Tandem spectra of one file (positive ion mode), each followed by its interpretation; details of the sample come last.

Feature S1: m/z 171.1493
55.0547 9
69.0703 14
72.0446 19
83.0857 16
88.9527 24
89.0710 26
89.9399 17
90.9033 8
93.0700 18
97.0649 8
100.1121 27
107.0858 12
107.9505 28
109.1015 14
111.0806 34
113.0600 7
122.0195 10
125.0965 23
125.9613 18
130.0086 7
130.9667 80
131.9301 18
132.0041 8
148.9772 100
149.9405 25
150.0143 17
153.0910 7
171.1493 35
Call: Tentative composition C9H19N2O+. Much of the strong signal is not assigned to this ion. Elutes at 164 s.

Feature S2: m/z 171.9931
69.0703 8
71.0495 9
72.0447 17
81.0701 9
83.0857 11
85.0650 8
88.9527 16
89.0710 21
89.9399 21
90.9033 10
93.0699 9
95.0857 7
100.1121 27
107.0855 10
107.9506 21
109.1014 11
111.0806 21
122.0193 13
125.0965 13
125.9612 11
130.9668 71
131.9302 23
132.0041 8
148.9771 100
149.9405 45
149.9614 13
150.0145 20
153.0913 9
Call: Probably not a sample metabolite as such: iron adduct ion, FeC4H8N2O2+. Elutes at 165 s.

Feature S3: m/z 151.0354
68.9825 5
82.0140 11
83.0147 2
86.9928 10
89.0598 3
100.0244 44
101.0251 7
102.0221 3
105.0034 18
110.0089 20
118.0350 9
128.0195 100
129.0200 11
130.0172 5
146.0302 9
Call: Probably not a sample metabolite as such: magnesium adduct ion, MgC5H7N2O2+. Elutes at 165 s.

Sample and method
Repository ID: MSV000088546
